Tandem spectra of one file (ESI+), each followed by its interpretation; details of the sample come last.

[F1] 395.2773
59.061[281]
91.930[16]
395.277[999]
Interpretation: Composition C21H40NaO5+; not identified further. Another ion of the same compound would help confirm this. Elutes at 186 s.

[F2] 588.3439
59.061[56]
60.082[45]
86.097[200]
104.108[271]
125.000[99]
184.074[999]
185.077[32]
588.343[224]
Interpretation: Fragments with one fitting formula: 104.108 C5H14NO+, 86.097 C5H12N+, 59.061 C2H7N2+. Possible markers: 104.108 (choline). Formula: undetermined. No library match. Elutes at 186 s.

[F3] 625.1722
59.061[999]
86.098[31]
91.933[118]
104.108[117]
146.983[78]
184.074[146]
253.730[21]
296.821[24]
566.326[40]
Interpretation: Fragments with one fitting formula: 104.108 C5H14NO+, 59.061 C2H7N2+. Formula: undetermined. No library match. Elutes at 187 s.

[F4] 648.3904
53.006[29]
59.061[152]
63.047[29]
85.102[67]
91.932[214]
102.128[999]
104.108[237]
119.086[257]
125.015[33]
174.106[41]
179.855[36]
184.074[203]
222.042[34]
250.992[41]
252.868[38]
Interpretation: Fragments with one fitting formula: 119.086 C9H11+, 104.108 C5H14NO+, 102.128 C6H16N+, 85.102 C6H13+, 59.061 C2H7N2+. Possible markers: 104.108 (choline). Formula: undetermined. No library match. Elutes at 187 s.

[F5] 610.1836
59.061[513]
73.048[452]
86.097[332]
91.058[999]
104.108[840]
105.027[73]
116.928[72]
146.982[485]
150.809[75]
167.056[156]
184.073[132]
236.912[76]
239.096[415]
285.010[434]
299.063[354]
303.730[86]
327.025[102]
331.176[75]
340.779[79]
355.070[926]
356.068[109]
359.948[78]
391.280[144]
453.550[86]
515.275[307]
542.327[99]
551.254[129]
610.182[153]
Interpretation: Reads as siloxane background ion. This scan alone may not settle the call. Confidence 0.93. Elutes at 187 s.

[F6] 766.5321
57.071[118] = C4H9+
71.086[339] = C5H11+
85.102[214] = C6H13+
87.045[265] = C4H7O2+
89.060[999] = C4H9O2+
91.055[63] = C7H7+
91.932[59]
93.071[21]
119.086[22]
121.065[175] = C8H9O+
131.070[80] = C6H11O3+
133.086[539] = C6H13O3+
135.081[27]
147.081[104] = C10H11O+
149.097[54] = C10H13O+
163.112[25]
165.091[50] = C10H13O2+
175.096[66] = C8H15O4+
177.112[160] = C8H17O4+
221.138[20]
247.206[223] = C17H27O+
291.232[209] = C19H31O2+
335.257[28]
749.505[169] = C39H73O13+ (NH3 lost)
750.501[21]
766.532[402] = precursor
Interpretation: Tentatively CCCCCCCCCc1ccc(OCCOCCOCCOCCOCCOCCOCCOCCOCCOCCOCCOCCO)cc1 or a related isomer (C39H72O13, [M+NH4]+). Confidence 0.52. Elutes at 188 s.
Structure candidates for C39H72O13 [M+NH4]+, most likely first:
CCCCCCCCCc1ccc(OCCOCCOCCOCCOCCOCCOCCOCCOCCOCCOCCOCCO)cc1, p=0.33
CCCCCCC(C)(C)c1ccc(OCCOCCOCCOCCOCCOCCOCCOCCOCCOCCOCCOCCO)cc1, p=0.04
none of these, p=0.63

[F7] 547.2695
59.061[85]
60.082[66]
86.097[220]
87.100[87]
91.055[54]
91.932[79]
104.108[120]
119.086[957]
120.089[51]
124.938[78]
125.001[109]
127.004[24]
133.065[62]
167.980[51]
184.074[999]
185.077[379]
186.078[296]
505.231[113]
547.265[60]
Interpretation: Fragments with one fitting formula: 119.086 C9H11+, 104.108 C5H14NO+, 91.055 C7H7+, 86.097 C5H12N+, 60.082 C3H10N+, 59.061 C2H7N2+. Formula: undetermined. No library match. Elutes at 188 s.

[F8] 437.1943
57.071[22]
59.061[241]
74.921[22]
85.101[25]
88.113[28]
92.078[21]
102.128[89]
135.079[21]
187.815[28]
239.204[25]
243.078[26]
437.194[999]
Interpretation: Fragments with one fitting formula: 102.128 C6H16N+, 88.113 C5H14N+, 85.101 C6H13+, 59.061 C2H7N2+, 57.071 C4H9+. Formula: undetermined. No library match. Elutes at 189 s.

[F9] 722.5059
57.071[124] = C4H9+
71.086[344] = C5H11+
73.066[41] = C4H9O+
85.102[220] = C6H13+
87.045[187] = C4H7O2+
89.060[999] = C4H9O2+
90.064[31]
91.055[40]
93.071[35]
119.049[30]
121.065[141] = C8H9O+
131.071[80] = C6H11O3+
133.086[480] = C6H13O3+
135.081[46] = C9H11O+
147.081[115] = C10H11O+
149.096[53] = C10H13O+
165.091[48] = C10H13O2+
175.097[50] = C8H15O4+
177.112[159] = C8H17O4+
221.139[43] = C10H21O5+
247.206[200] = C17H27O+
273.222[33]
291.232[204] = C19H31O2+
292.236[30]
335.259[58] = C21H35O3+
705.480[253] = C37H69O12+ (NH3 lost)
706.481[56]
722.505[479] = precursor
Interpretation: Tentatively CCCCCCCCCc1ccc(OCCOCCOCCOCCOCCOCCOCCOCCOCCOCCOCCO)cc1 or a related isomer (C37H68O12, [M+NH4]+). Class: Phenol ethers. Confidence 0.52. Elutes at 189 s.
Structure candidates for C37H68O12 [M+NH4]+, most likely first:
CCCCCCCCCc1ccc(OCCOCCOCCOCCOCCOCCOCCOCCOCCOCCOCCO)cc1, p=0.37
CCCCCCC(C)(C)c1ccc(OCCOCCOCCOCCOCCOCCOCCOCCOCCOCCOCCO)cc1, p=0.11
CCC(C)CCC(CC)c1ccc(OCCOCCOCCOCCOCCOCCOCCOCCOCCOCCOCCO)cc1, p=0.06
none of these, p=0.46

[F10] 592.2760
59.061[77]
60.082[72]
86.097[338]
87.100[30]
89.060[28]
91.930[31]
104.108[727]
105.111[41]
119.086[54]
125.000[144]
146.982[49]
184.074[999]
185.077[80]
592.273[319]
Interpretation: Fragments with one fitting formula: 119.086 C9H11+, 104.108 C5H14NO+, 86.097 C5H12N+, 60.082 C3H10N+, 59.061 C2H7N2+. Possible markers: 104.108 (choline). Formula: undetermined. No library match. Elutes at 189 s.

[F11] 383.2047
53.015[23]
59.050[34] = C3H7O+
59.061[134]
60.081[25]
67.055[50] = C5H7+
69.015[28]
69.071[48] = C5H9+
81.071[259] = C6H9+
87.045[55] = C4H7O2+
88.113[49]
91.929[32]
91.934[44]
93.071[105] = C7H9+
95.086[116] = C7H11+
101.097[31] = C6H13O+
103.076[214] = C5H11O2+ (*C(=O)OCCCC)
107.086[42] = C8H11+
119.086[42] = C9H11+
121.102[34] = C9H13+
175.134[41] = C9H19O3+
194.979[29]
269.782[33]
277.217[61] = C16H30NaO2+
313.192[31]
327.142[52] = C14H24NaO7+ (C4H8 lost)
349.171[37]
383.204[999] = precursor
Interpretation: Likely Tributyl citrate, CCCCOC(=O)CC(O)(CC(=O)OCCCC)C(=O)OCCCC (C18H32O7, [M+Na]+). Class: Carboxylic acids and derivatives. Another ion of the same compound would help confirm this. Confidence 0.73. Elutes at 189 s.

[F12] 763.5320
59.061[999] = C2H7N2+
91.931[121]
104.108[44] = C5H14NO+
406.873[33]
558.350[35]
606.953[34]
763.536[142] = precursor
Interpretation: Ion formula probably C39H75N2O12+. Another ion of the same compound would help confirm this. Confidence 0.88. Elutes at 190 s.

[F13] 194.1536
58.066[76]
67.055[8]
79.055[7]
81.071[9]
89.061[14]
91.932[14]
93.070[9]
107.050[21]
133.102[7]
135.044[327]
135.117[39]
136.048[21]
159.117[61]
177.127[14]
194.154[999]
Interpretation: C12H20NO+; most likely C12H19NO as [M+H]+. No structure assigned. Elutes at 191 s.

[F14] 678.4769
57.071[142] = C4H9+
71.086[410] = C5H11+
85.102[225] = C6H13+
87.045[202] = C4H7O2+
89.060[999] = C4H9O2+
91.055[50] = C7H7+
93.071[41] = C7H9+
121.065[186] = C8H9O+
131.071[63] = C6H11O3+
133.086[488] = C6H13O3+
135.081[62] = C9H11O+
147.081[105] = C10H11O+
149.097[49] = C10H13O+
163.112[20]
165.091[70] = C10H13O2+
175.097[37]
177.113[127] = C8H17O4+
177.127[20]
247.206[208] = C17H27O+
248.210[22]
291.233[260] = C19H31O2+
335.258[55] = C21H35O3+
535.313[48] = C26H47O11+
661.453[302] = C35H65O11+ (NH3 lost)
662.457[62]
678.480[472] = precursor
Interpretation: Tentatively CC(C)CCCCCCc1ccc(OCCOCCOCCOCCOCCOCCOCCOCCOCCOCCO)cc1 or a related isomer (C35H64O11, [M+NH4]+). Class: Phenol ethers. Confidence 0.52. Elutes at 192 s.
Structure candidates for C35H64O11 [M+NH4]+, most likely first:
CCCCCCCCCc1ccc(OCCOCCOCCOCCOCCOCCOCCOCCOCCOCCO)cc1, p=0.29
CCCCCCC(C)(C)c1ccc(OCCOCCOCCOCCOCCOCCOCCOCCOCCOCCO)cc1, p=0.14
CC(C)C(C)CC(C)(C)c1ccc(OCCOCCOCCOCCOCCOCCOCCOCCOCCOCCO)cc1, p=0.06
CC(C)CCCCCCc1ccc(OCCOCCOCCOCCOCCOCCOCCOCCOCCOCCO)cc1, p=0.03
none of these, p=0.48

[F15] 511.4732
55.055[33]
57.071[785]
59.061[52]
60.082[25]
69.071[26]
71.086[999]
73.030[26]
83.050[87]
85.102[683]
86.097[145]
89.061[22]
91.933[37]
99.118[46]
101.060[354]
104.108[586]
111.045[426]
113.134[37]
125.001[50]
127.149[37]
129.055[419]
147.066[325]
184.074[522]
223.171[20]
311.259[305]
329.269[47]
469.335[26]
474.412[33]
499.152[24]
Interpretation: Fragments with one fitting formula: 104.108 C5H14NO+, 86.097 C5H12N+, 85.102 C6H13+, 83.050 C5H7O+, 71.086 C5H11+, 59.061 C2H7N2+, 57.071 C4H9+. Possible markers: 104.108 (choline). Formula: undetermined. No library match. Elutes at 192 s.

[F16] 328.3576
57.071[170] = C4H9+
59.061[20]
62.061[22]
71.086[37] = C5H11+
85.102[23]
91.932[134]
129.018[106]
131.973[19]
157.013[70]
185.081[22]
212.237[81] = C14H30N+
230.248[704] = C14H32NO+ (C7H14 lost)
231.251[34]
328.358[999] = precursor
Interpretation: C21H46NO+; most likely C21H45NO as [M+H]+. No structure assigned. Class: Organonitrogen compounds. Confidence 0.79. Elutes at 193 s.

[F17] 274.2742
57.071[34] = C4H9+
59.061[7]
62.075[6]
69.997[7]
70.066[64] = C4H8N+
71.087[11] = C5H11+
88.076[118] = C4H10NO+
91.931[46]
95.050[37]
102.092[30] = C5H12NO+
105.045[8]
106.087[70] = C4H12NO2+
126.128[206] = C8H16N+
141.001[68]
158.028[81]
212.238[11] = C14H30N+ (C2H6O2 lost)
214.090[37]
234.241[7]
256.265[53] = C16H34NO+ (H2O lost)
274.274[999] = precursor
Interpretation: Likely Lauryldiethanolamine, CCCCCCCCCCCCN(CCO)CCO or a close isomer (C16H35NO2, [M+H]+). Confidence 0.81. Elutes at 194 s.
Structure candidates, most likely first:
Lauryldiethanolamine, CCCCCCCCCCCCN(CCO)CCO as [M+H]+, p=0.81
Palmitic acid, CCCCCCCCCCCCCCCC(=O)O as [M+NH4]+, p=0.03
none of these, p=0.16

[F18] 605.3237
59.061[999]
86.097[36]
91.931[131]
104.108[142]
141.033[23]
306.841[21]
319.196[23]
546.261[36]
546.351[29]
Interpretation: Fragments with one fitting formula: 104.108 C5H14NO+, 59.061 C2H7N2+. Candidate ion formulas, none certain: C30H50N2NaO7S+ 0.08. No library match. Elutes at 194 s.

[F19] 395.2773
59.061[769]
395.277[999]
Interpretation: Composition C21H40NaO5+; not identified further. Another ion of the same compound would help confirm this. Elutes at 195 s.

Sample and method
Species: Homo sapiens
Acquired on: Q-Exactive
Preparation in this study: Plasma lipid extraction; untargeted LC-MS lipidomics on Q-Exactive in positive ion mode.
Run details: method: positive mode LC-MS, Q-Exactive; material: plasma; clinical group: early-stage lung cancer
Project: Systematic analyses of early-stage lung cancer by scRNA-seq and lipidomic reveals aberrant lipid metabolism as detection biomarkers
